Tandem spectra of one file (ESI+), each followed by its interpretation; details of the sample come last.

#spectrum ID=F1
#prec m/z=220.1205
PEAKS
90.0551,18.81[C3H8NO2+] 98.0266,1.33 103.0759,1.80[C5H11O2+ from *C(O)C(C)(C)CO] 116.0346,2.41[C4H6NO3+ from *C(=O)NCCC(=O)O] 124.0751,2.32[C7H10NO+ (loss of C2H8O4)] 132.1035,1.98[C6H14NO2+ (loss of C3H4O3)] 175.1256,1.34 184.0990,7.65[C9H14NO3+ (loss of 2 H2O)]
202.1102,12.95 220.1203,100.00[precursor]
Interpretation: Likely pantothenic acid, CC(C)(CO)C(O)C(=O)NCCC(=O)O (C9H17NO5, [M+H]+). Class: Organooxygen compounds. A better scan would help confirm this. Confidence 0.85. Elutes at 1.7 min.
Ranked candidates for C9H17NO5 [M+H]+: 0.85 pantothenic acid, CC(C)(CO)C(O)C(=O)NCCC(=O)O; 0.15 something else

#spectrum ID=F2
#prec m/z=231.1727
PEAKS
84.0795,7.68 86.0962,96.63[C5H12N+] 117.0737,6.22 118.0853,4.81 129.1022,17.07[C6H13N2O+] 130.0866,5.00[C6H12NO2+] 147.1136,5.73[C6H15N2O2+ (loss of C5H8O)] 185.1699,6.46
187.1431,7.31 231.1724,100.00[precursor]
Interpretation: Likely formula C11H22N2O3 ([M+H]+, ion C11H23N2O3+). Class: Carboxylic acids and derivatives. A better scan would help confirm this. Confidence 0.86. Elutes at 1.7 min.
Ranked candidates for C11H22N2O3 [M+H]+: 0.27 CCCCNCC(=O)NC(C(=O)O)C(C)C; 0.10 Leucylvaline, CC(C)CC(N)C(=O)NC(C(=O)O)C(C)C; 0.06 H-Ile-Val-OH, CCC(C)C(N)C(=O)NC(C(=O)O)C(C)C; 0.03 Valylleucine, CC(C)CC(NC(=O)C(N)C(C)C)C(=O)O; 0.54 something else

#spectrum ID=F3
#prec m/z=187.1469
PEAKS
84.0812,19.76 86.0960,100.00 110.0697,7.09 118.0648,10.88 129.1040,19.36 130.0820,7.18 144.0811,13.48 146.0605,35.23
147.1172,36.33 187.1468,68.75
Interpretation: Small ions: 129.1040 C6H13N2O+. No formula scored well. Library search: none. Elutes at 1.7 min.

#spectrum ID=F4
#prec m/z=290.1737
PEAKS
86.0967,100.00[C5H12N+] 143.1194,81.35[C7H15N2O+] 171.1156,57.52 173.1290,49.10[C8H17N2O2+] 175.1214,31.59 185.1685,67.97 213.1635,65.67 272.1640,64.31[C12H22N3O4+ (loss of H2O)]
288.2026,65.92 290.1752,42.50[precursor]
Interpretation: Likely formula C12H23N3O5 ([M+H]+, ion C12H24N3O5+). A better scan would help confirm this. Confidence 0.70. Elutes at 1.7 min.
Ranked candidates for C12H23N3O5 [M+H]+: 0.04 Ser-Ala-Leu, CC(C)CC(NC(=O)C(C)NC(=O)C(N)CO)C(=O)O; 0.04 Gly-Thr-Leu, CC(C)CC(NC(=O)C(NC(=O)CN)C(C)O)C(=O)O; 0.03 Ala-Ser-Ile, CCC(C)C(NC(=O)C(CO)NC(=O)C(C)N)C(=O)O; 0.89 something else

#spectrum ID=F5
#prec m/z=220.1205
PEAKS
85.0649,1.38[C5H9O+] 90.0546,18.02[C3H8NO2+] 116.0351,2.80[C4H6NO3+ from *C(=O)NCCC(=O)O] 120.0812,2.08[C8H10N+] 142.0871,1.39[C7H12NO2+ (loss of C2H6O3)] 166.0863,1.23[C9H12NO2+ (loss of 3 H2O)] 175.1232,1.56 184.0995,5.96
202.1092,11.47[C9H16NO4+ (loss of H2O)] 220.1201,100.00[precursor]
Interpretation: Likely pantothenic acid, CC(C)(CO)C(O)C(=O)NCCC(=O)O (C9H17NO5, [M+H]+). Confidence 0.83. Elutes at 1.7 min.
Ranked candidates for C9H17NO5 [M+H]+: 0.83 pantothenic acid, CC(C)(CO)C(O)C(=O)NCCC(=O)O; 0.17 something else

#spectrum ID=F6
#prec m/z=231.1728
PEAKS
84.0816,6.94[C5H10N+] 86.0964,100.00[C5H12N+] 87.0997,5.62 116.0725,5.85[C5H10NO2+] 117.0739,4.99 118.0882,5.28[C5H12NO2+] 129.1035,8.15[C6H13N2O+] 147.1141,13.43[C6H15N2O2+ (loss of C5H8O)]
187.1446,10.90[C9H19N2O2+ (loss of C2H4O)] 231.1728,86.18[precursor]
Interpretation: Likely formula C11H22N2O3 ([M+H]+, ion C11H23N2O3+). Class: Carboxylic acids and derivatives. Confidence 0.94. Elutes at 1.7 min.
Ranked candidates for C11H22N2O3 [M+H]+: 0.06 CCCCNCC(=O)NC(C(=O)O)C(C)C; 0.04 Leucylvaline, CC(C)CC(N)C(=O)NC(C(=O)O)C(C)C; 0.90 something else

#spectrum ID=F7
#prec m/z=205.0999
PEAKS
118.0657,12.73[C8H8N+ from *c1c[nH]c2ccccc12] 130.0683,3.31 132.0813,3.63 143.0741,5.25 144.0818,12.51[C10H10N+ (loss of CH3NO2)] 146.0617,37.60[C9H8NO+ (loss of C2H5NO)] 159.0934,8.74[C10H11N2+ tryptophan immonium] 188.0728,100.00[C11H10NO2+ (loss of NH3)]
189.0772,11.76 205.1004,23.39[precursor]
Interpretation: Likely Tryptophan, NC(Cc1c[nH]c2ccccc12)C(=O)O (C11H12N2O2, [M+H]+). Class: Indoles and derivatives. Confidence 0.84. Elutes at 1.7 min.
Ranked candidates for C11H12N2O2 [M+H]+: 0.84 Tryptophan, NC(Cc1c[nH]c2ccccc12)C(=O)O; 0.16 something else

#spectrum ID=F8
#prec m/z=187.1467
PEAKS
84.0805,16.03[C5H10N+] 86.0962,100.00[C5H12N+] 118.0663,19.47 129.1046,17.26 130.0874,20.25[C6H12NO2+ (loss of C3H7N)] 144.0836,9.02 146.0617,36.87 147.1158,33.86
170.0614,7.85 187.1465,71.34[precursor]
Interpretation: Likely formula C9H18N2O2 ([M+H]+, ion C9H19N2O2+). Confidence 0.85. Elutes at 1.7 min.

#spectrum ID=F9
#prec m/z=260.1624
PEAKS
84.0812,18.76[C5H10N+] 86.0966,100.00[C5H12N+] 120.0821,23.01[C8H10N+] 129.0674,27.37[C5H9N2O2+] 132.1030,26.49[C6H14NO2+] 143.1172,21.20 147.1144,34.18[C6H15N2O2+] 171.1147,26.10[C8H15N2O2+ (loss of C3H7NO2)]
243.1370,25.32[C11H19N2O4+ (loss of NH3)] 260.1620,69.04[precursor]
Interpretation: Likely formula C11H21N3O4 ([M+H]+, ion C11H22N3O4+). Class: Carboxylic acids and derivatives. Confidence 0.83. Elutes at 1.7 min.

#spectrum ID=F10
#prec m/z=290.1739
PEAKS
86.0968,96.14[C5H12N+] 131.0833,47.61[C5H11N2O2+] 136.0662,57.81 143.1178,62.60[C7H15N2O+] 159.0789,100.00 173.1316,51.46 185.1656,61.67[C10H21N2O+] 213.1635,76.86
272.1625,46.95[C12H22N3O4+ (loss of H2O)] 290.1726,80.71[precursor]
Interpretation: Likely formula C12H23N3O5 ([M+H]+, ion C12H24N3O5+). A better scan would help confirm this. Confidence 0.86. Elutes at 1.7 min.

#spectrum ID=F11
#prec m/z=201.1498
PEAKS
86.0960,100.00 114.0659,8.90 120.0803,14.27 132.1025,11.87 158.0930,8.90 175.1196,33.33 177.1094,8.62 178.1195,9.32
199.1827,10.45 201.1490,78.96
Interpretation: No formula scored well. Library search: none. Elutes at 1.7 min.

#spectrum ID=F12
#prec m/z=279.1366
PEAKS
84.0797,9.51 86.0968,7.87[C5H12N+] 116.0716,65.33[C5H10NO2+] 119.0509,8.00[C8H7O+] 120.0817,15.81[C8H10N+] 129.1031,8.66[C6H13N2O+] 136.0773,100.00[C8H10NO+] 182.0828,7.45[C9H12NO3+ (loss of C5H7NO)]
190.1220,7.33 279.1357,64.89[precursor]
Interpretation: [M+H]+ of C14H18N2O4; a weak lead is tyrosyl-proline, NC(Cc1ccc(O)cc1)C(=O)N1CCCC1C(=O)O or something close to it. Class: Carboxylic acids and derivatives. Confidence 0.63. Elutes at 1.8 min.
Ranked candidates for C14H18N2O4 [M+H]+: 0.22 tyrosyl-proline, NC(Cc1ccc(O)cc1)C(=O)N1CCCC1C(=O)O; 0.78 something else

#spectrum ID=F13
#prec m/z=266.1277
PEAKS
86.0972,15.92[C5H12N+] 117.0562,9.27[C5H9O3+] 129.1049,13.92 147.1140,10.15 150.0790,100.00[C6H8N5+] 151.0632,17.68[C6H7N4O+] 151.0822,11.63 153.0443,9.36
204.1349,8.66 266.1272,66.94[precursor]
Interpretation: Tentative composition C11H16N5O3+. A better scan would help confirm this. Confidence 0.68. Elutes at 1.8 min.
Ranked candidates for C11H15N5O3 [M+H]+: 0.19 N6-Methyl-deoxyadenosine, CNc1ncnc2c1ncn2C1CC(O)C(CO)O1; 0.06 2-(hydroxymethyl)-5-(6-imino-1-methylpurin-9-yl)oxolan-3-ol, Cn1cnc2c(ncn2C2CC(O)C(CO)O2)c1=N; 0.05 2-(hydroxymethyl)-5-(6-imino-3-methylpurin-9-yl)oxolan-3-ol, Cn1cnc(=N)c2ncn(C3CC(O)C(CO)O3)c21; 0.70 something else

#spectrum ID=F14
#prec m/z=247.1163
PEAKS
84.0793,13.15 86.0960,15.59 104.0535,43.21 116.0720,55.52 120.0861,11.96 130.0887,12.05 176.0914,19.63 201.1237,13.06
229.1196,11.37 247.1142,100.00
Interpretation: Small ions: 116.0720 C5H10NO2+, 86.0960 C5H12N+. Possible markers: 86.0960 (leucine or isoleucine immonium). No formula scored well. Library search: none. Elutes at 1.8 min.

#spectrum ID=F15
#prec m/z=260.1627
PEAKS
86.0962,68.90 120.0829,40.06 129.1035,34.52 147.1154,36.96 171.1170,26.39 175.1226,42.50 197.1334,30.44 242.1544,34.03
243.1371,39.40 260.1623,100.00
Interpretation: The ion is C11H22N3O4+. A better scan would help confirm this. Elutes at 1.8 min.

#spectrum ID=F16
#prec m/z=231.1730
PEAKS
84.0807,2.99[C5H10N+] 86.0967,65.33[C5H12N+] 87.1006,4.85 129.1049,2.64 130.0873,3.46[C6H12NO2+] 132.1037,5.54[C6H14NO2+ (loss of C5H9NO)] 147.1137,2.87[C6H15N2O2+ (loss of C5H8O)] 157.1372,5.34
185.1676,4.54 231.1728,100.00[precursor]
Interpretation: Likely formula C11H22N2O3 ([M+H]+, ion C11H23N2O3+). Class: Carboxylic acids and derivatives. Confidence 0.97. Elutes at 1.8 min.
Ranked candidates for C11H22N2O3 [M+H]+: 0.06 CCCCNCC(=O)NC(C(=O)O)C(C)C; 0.04 Leucylvaline, CC(C)CC(N)C(=O)NC(C(=O)O)C(C)C; 0.90 something else

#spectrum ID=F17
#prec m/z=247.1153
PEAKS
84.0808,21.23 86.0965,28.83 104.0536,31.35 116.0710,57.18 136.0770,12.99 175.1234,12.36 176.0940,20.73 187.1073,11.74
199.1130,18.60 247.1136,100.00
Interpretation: Losses from the precursor: CH4S to 199.1130. Small ions: 116.0710 C5H10NO2+, 86.0965 C5H12N+, 84.0808 C5H10N+. Possible markers: 86.0965 (leucine or isoleucine immonium), 84.0808 (lysine or pipecolate immonium). No formula scored well. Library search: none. Elutes at 1.8 min.

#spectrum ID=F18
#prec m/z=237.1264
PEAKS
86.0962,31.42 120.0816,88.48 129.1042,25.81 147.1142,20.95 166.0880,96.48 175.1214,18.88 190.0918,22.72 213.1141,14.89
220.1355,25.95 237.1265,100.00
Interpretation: Small ions: 129.1042 C6H13N2O+, 86.0962 C5H12N+. Possible markers: 86.0962 (leucine or isoleucine immonium). No formula scored well. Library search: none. Elutes at 1.8 min.

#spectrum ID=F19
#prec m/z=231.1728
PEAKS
86.0964,67.97[C5H12N+] 87.0998,3.36 116.0719,2.35 117.0747,2.03 118.0862,2.80[C5H12NO2+] 132.1031,3.55[C6H14NO2+ (loss of C5H9NO)] 157.1368,3.58 185.1658,7.97[C10H21N2O+ (loss of CH2O2)]
213.1609,3.29[C11H21N2O2+ (loss of H2O)] 231.1729,100.00[precursor]
Interpretation: Likely formula C11H22N2O3 ([M+H]+, ion C11H23N2O3+). Class: Carboxylic acids and derivatives. Confidence 0.98. Elutes at 1.8 min.
Ranked candidates for C11H22N2O3 [M+H]+: 0.30 CCCCNCC(=O)NC(C(=O)O)C(C)C; 0.12 Leucylvaline, CC(C)CC(N)C(=O)NC(C(=O)O)C(C)C; 0.07 H-Ile-Val-OH, CCC(C)C(N)C(=O)NC(C(=O)O)C(C)C; 0.04 Valylleucine, CC(C)CC(NC(=O)C(N)C(C)C)C(=O)O; 0.47 something else

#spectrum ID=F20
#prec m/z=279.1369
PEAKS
86.0953,8.78 116.0718,48.63[C5H10NO2+] 119.0505,11.06[C8H7O+] 120.0818,7.64[C8H10N+] 130.0884,6.93 136.0771,91.75[C8H10NO+] 137.0801,9.31 166.0890,6.66
262.1095,7.16[C14H16NO4+ (loss of NH3)] 279.1371,100.00[precursor]
Interpretation: [M+H]+ of C14H18N2O4; probably tyrosyl-proline, NC(Cc1ccc(O)cc1)C(=O)N1CCCC1C(=O)O or a near isomer. Class: Carboxylic acids and derivatives. Confidence 0.83. Elutes at 1.8 min.
Ranked candidates for C14H18N2O4 [M+H]+: 0.83 tyrosyl-proline, NC(Cc1ccc(O)cc1)C(=O)N1CCCC1C(=O)O; 0.17 something else

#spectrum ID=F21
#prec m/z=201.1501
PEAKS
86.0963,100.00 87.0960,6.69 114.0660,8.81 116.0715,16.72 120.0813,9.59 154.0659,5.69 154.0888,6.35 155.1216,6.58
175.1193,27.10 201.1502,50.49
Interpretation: No formula scored well. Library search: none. Elutes at 1.8 min.

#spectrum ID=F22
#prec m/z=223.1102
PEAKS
86.0956,10.54[C5H12N+] 120.0818,90.14[C8H10N+] 121.0833,6.09 146.0656,11.91 149.0602,8.20[C9H9O2+ (loss of C2H6N2O)] 166.0885,100.00[C9H12NO2+ (loss of C2H3NO)] 167.0934,7.68 177.1028,25.63[C10H13N2O+ (loss of CH2O2)]
205.1028,7.54 223.1096,54.69[precursor]
Interpretation: [M+H]+ of C11H14N2O3; probably Glycyl-phenylalanine, NCC(=O)NC(Cc1ccccc1)C(=O)O or a near isomer. Class: Carboxylic acids and derivatives. Confidence 0.89. Elutes at 1.8 min.
Ranked candidates for C11H14N2O3 [M+H]+: 0.89 Glycyl-phenylalanine, NCC(=O)NC(Cc1ccccc1)C(=O)O; 0.11 something else

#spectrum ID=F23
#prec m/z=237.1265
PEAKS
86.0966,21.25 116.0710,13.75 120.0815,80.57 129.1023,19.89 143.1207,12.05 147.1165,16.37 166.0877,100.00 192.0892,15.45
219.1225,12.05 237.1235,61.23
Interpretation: Small ions: 116.0710 C5H10NO2+, 86.0966 C5H12N+. Possible markers: 86.0966 (leucine or isoleucine immonium). No formula scored well. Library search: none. Elutes at 1.8 min.

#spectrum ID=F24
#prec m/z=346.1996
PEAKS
86.0966,73.24[C5H12N+] 116.0704,29.83[C5H10NO2+] 185.1678,66.99 186.1151,24.34 201.1244,23.89[C9H17N2O3+] 213.1620,100.00[C11H21N2O2+] 217.0843,29.93[C8H13N2O5+] 329.1765,27.66
344.1907,31.54 346.2015,70.51[precursor]
Interpretation: Likely formula C15H27N3O6 ([M+H]+, ion C15H28N3O6+). A better scan would help confirm this. Confidence 0.93. Elutes at 1.8 min.

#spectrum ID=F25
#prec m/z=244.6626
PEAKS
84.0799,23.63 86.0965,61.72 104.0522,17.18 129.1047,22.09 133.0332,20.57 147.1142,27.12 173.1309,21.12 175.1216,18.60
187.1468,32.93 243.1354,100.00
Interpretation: No formula scored well. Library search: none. Elutes at 1.8 min.

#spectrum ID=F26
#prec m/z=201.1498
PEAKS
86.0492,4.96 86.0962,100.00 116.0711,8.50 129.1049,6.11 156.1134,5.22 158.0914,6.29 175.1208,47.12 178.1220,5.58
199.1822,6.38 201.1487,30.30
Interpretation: No formula scored well. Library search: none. Elutes at 1.8 min.

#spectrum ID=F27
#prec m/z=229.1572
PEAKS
86.0964,40.55[C5H12N+] 87.1001,1.75 116.0716,57.18[C5H10NO2+] 117.0748,2.33 129.1032,1.19 132.1038,2.07 147.1153,1.67 185.1652,2.62[C10H21N2O+ (loss of CO2)]
187.1459,1.40 229.1573,100.00[precursor]
Interpretation: [M+H]+ of C11H20N2O3; a weak lead is H-Ile-Pro-OH, CCC(C)C(N)C(=O)N1CCCC1C(=O)O or something close to it. Class: Carboxylic acids and derivatives. Confidence 0.51. Elutes at 1.8 min.
Ranked candidates for C11H20N2O3 [M+H]+: 0.18 H-Ile-Pro-OH, CCC(C)C(N)C(=O)N1CCCC1C(=O)O; 0.14 Leucylproline, CC(C)CC(N)C(=O)N1CCCC1C(=O)O; 0.68 something else

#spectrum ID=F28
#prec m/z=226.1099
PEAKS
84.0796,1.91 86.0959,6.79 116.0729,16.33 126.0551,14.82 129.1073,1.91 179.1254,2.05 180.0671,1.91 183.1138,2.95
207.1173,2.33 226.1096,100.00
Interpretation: The ion is C11H16NO4+. A better scan would help confirm this. Elutes at 1.8 min.

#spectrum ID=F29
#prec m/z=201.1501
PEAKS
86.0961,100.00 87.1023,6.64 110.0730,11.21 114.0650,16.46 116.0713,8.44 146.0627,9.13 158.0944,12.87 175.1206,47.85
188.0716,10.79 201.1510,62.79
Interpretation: No formula scored well. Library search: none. Elutes at 1.9 min.

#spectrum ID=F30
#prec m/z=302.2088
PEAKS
84.0802,28.96[C5H10N+] 86.0966,100.00[C5H12N+] 116.0708,31.47[C5H10NO2+] 130.0871,26.29[C6H12NO2+] 159.1160,28.08 184.0983,95.31[C9H14NO3+] 185.1700,50.68 187.1092,39.45[C8H15N2O3+]
213.1615,75.83[C11H21N2O2+ (loss of C3H7NO2)] 302.2075,79.15[precursor]
Interpretation: Tentative composition C14H28N3O4+. A better scan would help confirm this. Confidence 0.79. Elutes at 1.9 min.

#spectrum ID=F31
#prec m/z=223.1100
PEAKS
120.0816,92.04[C8H10N+] 126.0547,14.73[C6H8NO2+ (loss of C5H7NO)] 143.1184,10.96 146.0666,12.84 166.0894,100.00 167.0939,13.95 177.1024,55.81[C10H13N2O+ (loss of CH2O2)] 178.1055,9.08
204.0783,8.75 223.1084,77.98[precursor]
Interpretation: Tentative composition C11H15N2O3+. Class: Carboxylic acids and derivatives. A better scan would help confirm this. Confidence 0.89. Elutes at 1.9 min.

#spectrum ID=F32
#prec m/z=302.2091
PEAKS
86.0966,100.00[C5H12N+] 159.1147,25.17[C7H15N2O2+] 184.0991,56.40[C9H14NO3+] 185.1678,54.05 187.1097,45.51[C8H15N2O3+] 203.1395,24.27[C9H19N2O3+ (loss of C5H9NO)] 213.1620,81.69[C11H21N2O2+ (loss of C3H7NO2)] 214.1647,28.88
300.1951,30.35 302.2101,55.62[precursor]
Interpretation: Tentative composition C14H28N3O4+. Confidence 0.59. Elutes at 1.9 min.
Ranked candidates for C14H27N3O4 [M+H]+: 0.05 Leu-Val-Ala, CC(C)CC(N)C(=O)NC(C(=O)NC(C)C(=O)O)C(C)C; 0.04 Ile-Val-Ala, CCC(C)C(N)C(=O)NC(C(=O)NC(C)C(=O)O)C(C)C; 0.04 CC(C)CC(N)C(=O)NCC(=O)NC(CC(C)C)C(=O)O; 0.87 something else

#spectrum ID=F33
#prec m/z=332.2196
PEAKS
86.0965,92.14[C5H12N+] 116.0726,26.37 130.0874,20.74[C6H12NO2+] 185.1669,62.94[C10H21N2O+] 186.1261,25.98 199.1832,19.40[C11H23N2O+] 213.1626,100.00[C11H21N2O2+] 214.1200,44.51[C9H16N3O3+]
330.2017,27.39 332.2194,22.80[precursor]
Interpretation: Tentative composition C15H30N3O5+. Confidence 0.68. Elutes at 1.9 min.

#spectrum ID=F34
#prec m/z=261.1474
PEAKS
84.0441,19.09[C4H6NO+] 84.0807,17.99[C5H10N+] 86.0962,74.66[C5H12N+] 120.0809,16.66[C8H10N+] 130.0875,18.86[C6H12NO2+] 132.1031,64.70[C6H14NO2+] 189.1239,23.63[C8H17N2O3+ (loss of C3H4O2)] 198.1132,14.16[C10H16NO3+ (loss of CH5NO2)]
244.1183,15.81[C11H18NO5+ (loss of NH3)] 261.1467,100.00[precursor]
Interpretation: Likely formula C11H20N2O5 ([M+H]+, ion C11H21N2O5+). Class: Carboxylic acids and derivatives. Confidence 0.82. Elutes at 1.9 min.
Ranked candidates for C11H20N2O5 [M+H]+: 0.19 gamma-Glutamylleucine, CC(C)CC(NC(=O)CCC(N)C(=O)O)C(=O)O; 0.19 gamma-Glu-Ile, CCC(C)C(NC(=O)CCC(N)C(=O)O)C(=O)O; 0.06 2-[[(4S)-4-amino-4-carboxybutanoyl]amino]hexanoic acid, CCCCC(NC(=O)CCC(N)C(=O)O)C(=O)O; 0.56 something else

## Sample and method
Source: Mus musculus
Instrument: maXis
Strain: C57Bl/6
Time: 11 months
Genotype: Cd8a knockout
Material: feces
Antibiotics: none
Treatment: normal chow diet
Method: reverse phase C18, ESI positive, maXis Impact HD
Extract: ethanol-water (9:1)
Health: NASH, adenomas, CD8KO
Title: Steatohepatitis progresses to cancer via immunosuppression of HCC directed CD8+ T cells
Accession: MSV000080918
